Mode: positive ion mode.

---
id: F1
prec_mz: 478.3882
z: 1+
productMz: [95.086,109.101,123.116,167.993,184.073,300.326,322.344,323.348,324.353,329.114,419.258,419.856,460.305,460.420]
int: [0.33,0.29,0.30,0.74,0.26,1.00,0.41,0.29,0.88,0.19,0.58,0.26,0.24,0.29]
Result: Tentative composition C29H52NO4+. Retention time: 1968 s.

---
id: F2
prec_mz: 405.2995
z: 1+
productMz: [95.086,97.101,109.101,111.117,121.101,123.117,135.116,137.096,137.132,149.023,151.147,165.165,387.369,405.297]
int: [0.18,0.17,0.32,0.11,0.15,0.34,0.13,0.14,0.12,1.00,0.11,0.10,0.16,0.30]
ann: ["C7H11+","C7H13+","C8H13+","C8H15+","C9H13+","C9H15+","C10H15+","C9H13O+","C10H17+","C8H5O3+","C11H19+","C12H21+",null,"C25H41O4+ (precursor)"]
Result: Likely formula C25H40O4 ([M+H]+, ion C25H41O4+). This scan alone may not settle the call. Estimated probability 0.76. Retention time: 2030 s.

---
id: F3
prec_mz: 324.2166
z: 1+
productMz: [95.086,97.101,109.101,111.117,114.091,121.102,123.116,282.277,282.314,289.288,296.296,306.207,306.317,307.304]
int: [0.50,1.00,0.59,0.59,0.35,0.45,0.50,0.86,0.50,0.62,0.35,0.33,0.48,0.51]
ann: ["C7H11+","C7H13+","C8H13+","C8H15+","C6H12NO+","C9H13+","C9H15+",null,null,null,null,"C18H28NO3+ (loss of H2O)",null,null]
Result: Tentative composition C18H30NO4+. Estimated probability 0.51. Retention time: 2088 s.

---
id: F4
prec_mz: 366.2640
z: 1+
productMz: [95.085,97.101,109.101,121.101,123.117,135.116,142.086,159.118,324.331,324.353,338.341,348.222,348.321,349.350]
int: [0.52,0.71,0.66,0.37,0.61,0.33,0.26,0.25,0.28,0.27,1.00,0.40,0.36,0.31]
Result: Fragments with one fitting formula: 159.118 C12H15+, 135.116 C10H15+, 123.117 C9H15+, 121.101 C9H13+, 109.101 C8H13+, 97.101 C7H13+, 95.085 C7H11+. Retention time: 1971 s.

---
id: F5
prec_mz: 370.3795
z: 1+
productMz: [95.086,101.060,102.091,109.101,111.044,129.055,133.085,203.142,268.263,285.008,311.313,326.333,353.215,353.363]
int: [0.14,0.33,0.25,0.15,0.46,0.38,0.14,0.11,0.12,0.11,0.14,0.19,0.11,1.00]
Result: Fragments with one fitting formula: 109.101 C8H13+, 95.086 C7H11+. Retention time: 2089 s.

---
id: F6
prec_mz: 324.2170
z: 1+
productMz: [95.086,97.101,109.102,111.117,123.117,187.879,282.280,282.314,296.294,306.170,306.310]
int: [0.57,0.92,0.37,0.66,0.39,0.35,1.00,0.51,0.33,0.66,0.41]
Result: Tentative composition C18H30NO4+. Retention time: 1963 s.

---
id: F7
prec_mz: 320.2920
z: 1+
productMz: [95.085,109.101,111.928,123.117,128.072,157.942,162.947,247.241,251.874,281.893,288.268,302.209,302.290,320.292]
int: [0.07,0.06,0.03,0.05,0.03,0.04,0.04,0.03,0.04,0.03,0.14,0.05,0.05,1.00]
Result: Fragments with one fitting formula: 109.101 C8H13+, 95.085 C7H11+. Candidate ion formulas, none certain: C21H38NO+, score 0.23. Retention time: 2071 s.

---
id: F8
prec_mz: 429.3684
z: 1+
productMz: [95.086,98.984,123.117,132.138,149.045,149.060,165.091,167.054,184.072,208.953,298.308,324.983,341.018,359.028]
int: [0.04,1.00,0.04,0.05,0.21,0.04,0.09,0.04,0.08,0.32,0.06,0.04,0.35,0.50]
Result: Reads as siloxane background ion. Estimated probability 0.95. Retention time: 1986 s.

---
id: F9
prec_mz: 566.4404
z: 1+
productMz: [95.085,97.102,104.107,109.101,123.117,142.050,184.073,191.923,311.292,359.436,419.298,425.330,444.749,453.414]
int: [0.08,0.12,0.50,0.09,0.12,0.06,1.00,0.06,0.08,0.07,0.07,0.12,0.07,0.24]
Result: Fragments with one fitting formula: 142.050 C6H8NO3+, 123.117 C9H15+, 109.101 C8H13+, 104.107 C5H14NO+, 97.102 C7H13+, 95.085 C7H11+. Possible markers: 104.107 (choline). Retention time: 2067 s.

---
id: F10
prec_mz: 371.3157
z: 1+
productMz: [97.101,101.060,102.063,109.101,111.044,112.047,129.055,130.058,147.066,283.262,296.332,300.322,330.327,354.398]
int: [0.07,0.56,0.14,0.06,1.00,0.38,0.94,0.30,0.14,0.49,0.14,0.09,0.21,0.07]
ann: ["C7H13+","C5H9O2+",null,"C8H13+","C6H7O2+",null,"C6H9O3+",null,"C6H11O4+","C18H35O2+ (loss of C4H8O2)",null,null,null,null]
Result: Tentatively Di(2-ethylhexyl) adipate, CCCCC(CC)COC(=O)CCCCC(=O)OCC(CC)CCCC (C22H42O4, [M+H]+). Class: Fatty Acyls. Estimated probability 0.68. Retention time: 1978 s.
Chance of each structure for C22H42O4 [M+H]+: Di(2-ethylhexyl) adipate, CCCCC(CC)COC(=O)CCCCC(=O)OCC(CC)CCCC: 68%; Dioctyl adipate, CCCCCCCCOC(=O)CCCCC(=O)OCCCCCCCC: 8%; none of these: 24%

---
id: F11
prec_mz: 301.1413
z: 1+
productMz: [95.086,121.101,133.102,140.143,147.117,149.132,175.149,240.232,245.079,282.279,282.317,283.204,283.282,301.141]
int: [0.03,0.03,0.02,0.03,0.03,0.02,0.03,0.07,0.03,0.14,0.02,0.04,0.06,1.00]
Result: Mass differences fit C4H8 to 245.079. Fragments with one fitting formula: 149.132 C11H17+, 147.117 C11H15+, 140.143 C9H18N+, 133.102 C10H13+, 121.101 C9H13+, 95.086 C7H11+. Retention time: 1966 s.

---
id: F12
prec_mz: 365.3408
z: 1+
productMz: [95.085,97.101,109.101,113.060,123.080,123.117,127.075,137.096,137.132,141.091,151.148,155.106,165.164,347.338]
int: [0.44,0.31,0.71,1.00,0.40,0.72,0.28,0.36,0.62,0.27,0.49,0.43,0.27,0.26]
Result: Candidate ion formulas, none certain: C24H45O2+, score 0.84. If C24H45O2+: fragments: 165.164 C12H21+, 155.106 C9H15O2+, 151.148 C11H19+, 141.091 C8H13O2+, 137.132 C10H17+, 137.096 C9H13O+, 127.075 C7H11O2+, 123.117 C9H15+, 123.080 C8H11O+, 113.060 C6H9O2+, 109.101 C8H13+, 97.101 C7H13+, 95.085 C7H11+. Retention time: 2126 s.

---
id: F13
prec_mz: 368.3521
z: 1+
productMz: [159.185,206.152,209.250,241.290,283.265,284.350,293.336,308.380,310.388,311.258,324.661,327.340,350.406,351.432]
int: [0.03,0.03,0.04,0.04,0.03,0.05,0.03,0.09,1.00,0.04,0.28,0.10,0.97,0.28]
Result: The ion is C23H46NO2+. This scan alone may not settle the call. Much of the strong signal is not assigned to this ion. Retention time: 2004 s.

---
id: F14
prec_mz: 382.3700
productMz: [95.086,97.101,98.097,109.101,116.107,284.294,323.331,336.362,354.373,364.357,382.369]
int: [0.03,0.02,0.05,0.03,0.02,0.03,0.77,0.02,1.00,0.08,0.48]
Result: Candidate ion formulas, none certain: C24H48NO2+, score 0.78. If right, neutral C24H47NO2, [M+H]+. If C24H48NO2+: assigned ions: 364.357 C24H46NO+, 354.373 C23H48NO+, 323.331 C22H43O+, 98.097 C6H12N+. Retention time: 2063 s.

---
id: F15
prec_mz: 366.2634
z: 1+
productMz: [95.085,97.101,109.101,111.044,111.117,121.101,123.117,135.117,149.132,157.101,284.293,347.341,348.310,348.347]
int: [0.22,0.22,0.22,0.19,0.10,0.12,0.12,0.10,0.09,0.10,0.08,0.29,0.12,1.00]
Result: Fragments with one fitting formula: 157.101 C12H13+, 149.132 C11H17+, 135.117 C10H15+, 123.117 C9H15+, 121.101 C9H13+, 111.117 C8H15+, 109.101 C8H13+, 97.101 C7H13+, 95.085 C7H11+. Retention time: 2076 s.

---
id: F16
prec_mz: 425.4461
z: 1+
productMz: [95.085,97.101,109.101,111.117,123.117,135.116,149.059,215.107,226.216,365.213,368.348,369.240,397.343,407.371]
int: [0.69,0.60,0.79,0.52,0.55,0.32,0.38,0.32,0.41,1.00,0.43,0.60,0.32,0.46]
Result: Fragments with one fitting formula: 123.117 C9H15+, 111.117 C8H15+, 109.101 C8H13+, 97.101 C7H13+, 95.085 C7H11+. Retention time: 2004 s.

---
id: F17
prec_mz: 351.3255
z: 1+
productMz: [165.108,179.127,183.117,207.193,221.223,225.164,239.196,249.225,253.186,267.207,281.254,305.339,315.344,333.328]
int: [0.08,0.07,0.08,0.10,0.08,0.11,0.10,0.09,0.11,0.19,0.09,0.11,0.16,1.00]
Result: The ion is C23H43O2+. This scan alone may not settle the call. Much of the strong signal is not assigned to this ion. Retention time: 2012 s.

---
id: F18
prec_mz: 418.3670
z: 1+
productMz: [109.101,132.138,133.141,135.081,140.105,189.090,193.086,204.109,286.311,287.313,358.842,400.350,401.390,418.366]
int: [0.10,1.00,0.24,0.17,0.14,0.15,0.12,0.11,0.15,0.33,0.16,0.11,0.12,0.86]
ann: ["C8H13+","C7H18NO+",null,"C9H11O+",null,"C12H13O2+",null,null,"C18H40NO+",null,null,null,null,"C27H48NO2+ (precursor)"]
Result: Tentative composition C27H48NO2+. Estimated probability 0.84. Retention time: 2066 s.

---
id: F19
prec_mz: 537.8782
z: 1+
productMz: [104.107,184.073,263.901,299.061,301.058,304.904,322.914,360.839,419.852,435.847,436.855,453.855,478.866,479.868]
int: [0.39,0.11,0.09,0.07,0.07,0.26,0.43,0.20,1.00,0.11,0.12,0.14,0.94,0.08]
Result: Reads as inorganic or metal-containing ion. Estimated probability 0.80. Retention time: 2055 s.

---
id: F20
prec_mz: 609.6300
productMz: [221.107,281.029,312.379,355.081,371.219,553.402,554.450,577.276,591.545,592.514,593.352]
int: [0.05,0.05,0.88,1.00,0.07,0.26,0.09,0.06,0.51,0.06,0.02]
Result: Reads as siloxane background ion. This scan alone may not settle the call. Estimated probability 0.93. Retention time: 2075 s.

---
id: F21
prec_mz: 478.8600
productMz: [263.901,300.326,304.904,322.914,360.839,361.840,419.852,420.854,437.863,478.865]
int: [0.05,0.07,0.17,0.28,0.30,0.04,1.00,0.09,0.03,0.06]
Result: Reads as inorganic or metal-containing ion. Estimated probability 0.80. Retention time: 2128 s.

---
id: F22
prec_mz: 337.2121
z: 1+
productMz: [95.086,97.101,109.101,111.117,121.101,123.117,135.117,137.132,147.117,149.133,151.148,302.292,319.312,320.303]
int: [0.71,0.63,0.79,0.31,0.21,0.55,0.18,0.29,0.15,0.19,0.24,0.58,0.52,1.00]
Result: Fragments with one fitting formula: 151.148 C11H19+, 149.133 C11H17+, 147.117 C11H15+, 137.132 C10H17+, 135.117 C10H15+, 123.117 C9H15+, 121.101 C9H13+, 111.117 C8H15+, 109.101 C8H13+, 97.101 C7H13+, 95.086 C7H11+. Retention time: 1974 s.

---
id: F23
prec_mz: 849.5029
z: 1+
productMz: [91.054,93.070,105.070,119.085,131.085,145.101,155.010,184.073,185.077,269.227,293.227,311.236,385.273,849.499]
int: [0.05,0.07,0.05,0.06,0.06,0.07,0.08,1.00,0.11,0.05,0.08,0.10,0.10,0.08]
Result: Fragments with one fitting formula: 145.101 C11H13+, 131.085 C10H11+, 119.085 C9H11+, 105.070 C8H9+, 93.070 C7H9+, 91.054 C7H7+. Retention time: 2097 s.

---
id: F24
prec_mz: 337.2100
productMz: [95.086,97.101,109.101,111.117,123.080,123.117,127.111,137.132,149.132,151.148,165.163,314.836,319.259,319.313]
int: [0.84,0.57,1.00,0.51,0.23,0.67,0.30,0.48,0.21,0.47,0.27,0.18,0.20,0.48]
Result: Fragments with one fitting formula: 165.163 C12H21+, 151.148 C11H19+, 149.132 C11H17+, 137.132 C10H17+, 123.117 C9H15+, 111.117 C8H15+, 109.101 C8H13+, 97.101 C7H13+, 95.086 C7H11+. Candidate ion formulas, none certain: C18H29N2O4+, score 0.12. Retention time: 2045 s.

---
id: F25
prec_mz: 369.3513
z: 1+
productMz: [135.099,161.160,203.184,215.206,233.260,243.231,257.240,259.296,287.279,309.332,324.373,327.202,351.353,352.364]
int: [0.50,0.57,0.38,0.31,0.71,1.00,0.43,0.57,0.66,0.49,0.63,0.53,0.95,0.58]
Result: The ion is C27H45+. This scan alone may not settle the call. Much of the strong signal is not assigned to this ion. Retention time: 2066 s.

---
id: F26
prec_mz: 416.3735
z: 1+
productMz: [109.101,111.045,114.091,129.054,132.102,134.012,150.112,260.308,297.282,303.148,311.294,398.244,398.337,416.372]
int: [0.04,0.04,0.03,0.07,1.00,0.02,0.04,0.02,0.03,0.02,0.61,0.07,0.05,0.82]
ann: [null,"C6H7O2+",null,"C6H9O3+","C6H14NO2+",null,null,null,null,null,"C20H39O2+",null,null,"C24H50NO4+ (precursor)"]
Result: [M+H]+ of C24H49NO4; a weak lead is CCCCCCCCCCCCCCCCCC(=O)OCCN(CCO)CCO or something close to it. Estimated probability 0.51. Retention time: 1976 s.
Chance of each structure for C24H49NO4 [M+H]+: CCCCCCCCCCCCCCCCCC(=O)OCCN(CCO)CCO: 37%; none of these: 63%

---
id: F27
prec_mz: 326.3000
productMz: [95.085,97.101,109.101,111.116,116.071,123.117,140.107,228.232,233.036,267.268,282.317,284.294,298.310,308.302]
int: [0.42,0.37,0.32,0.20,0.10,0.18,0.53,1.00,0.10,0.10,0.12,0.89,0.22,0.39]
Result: Fragments with one fitting formula: 123.117 C9H15+, 116.071 C5H10NO2+, 111.116 C8H15+, 109.101 C8H13+, 97.101 C7H13+, 95.085 C7H11+. Retention time: 1980 s.

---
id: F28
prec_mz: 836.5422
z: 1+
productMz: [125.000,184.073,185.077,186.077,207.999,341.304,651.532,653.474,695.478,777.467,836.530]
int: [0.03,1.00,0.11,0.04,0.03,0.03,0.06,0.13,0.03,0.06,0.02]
ann: [null,"C5H15NO4P+",null,null,null,null,null,null,null,"C43H70O10P+ (loss of C3H9N)",null]
Result: [M+H]+ of C46H78NO10P; a weak lead is CCCc1oc(CCCCCCCCC(=O)OCC(COP(=O)([O-])OCC[N+](C)(C)C)OC(=O)CCCC=CCC=CCC=CCC=CCCCCCO)c(C)c1C or something close to it. Class: Glycerophospholipids. Estimated probability 0.51. Retention time: 2121 s.

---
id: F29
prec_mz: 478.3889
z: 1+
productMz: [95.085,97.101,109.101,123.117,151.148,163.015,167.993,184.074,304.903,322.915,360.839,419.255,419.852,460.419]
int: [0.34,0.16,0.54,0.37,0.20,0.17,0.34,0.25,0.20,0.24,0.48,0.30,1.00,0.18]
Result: Tentative composition C29H52NO4+. Retention time: 2037 s.

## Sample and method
Source: Mus musculus; MERS coronavirus
Instrument: LTQ Orbitrap Velos
Preparation in this study: MPLEx chloroform/methanol extraction of lung homogenate; lipid (organic) phase analysed by LC-MS/MS on an LTQ Orbitrap Velos, positive mode, HSS T3 column.
Run details: method: lipidomics LC-MS/MS positive mode, LTQ Orbitrap Velos, HSS T3; dose: 5x10^6 pfu; treatment: icMERS-CoV MA1 infection, 5x10^6 pfu; strain: C57BL/6J-hDPP4; time: day 4; material: lung
Study: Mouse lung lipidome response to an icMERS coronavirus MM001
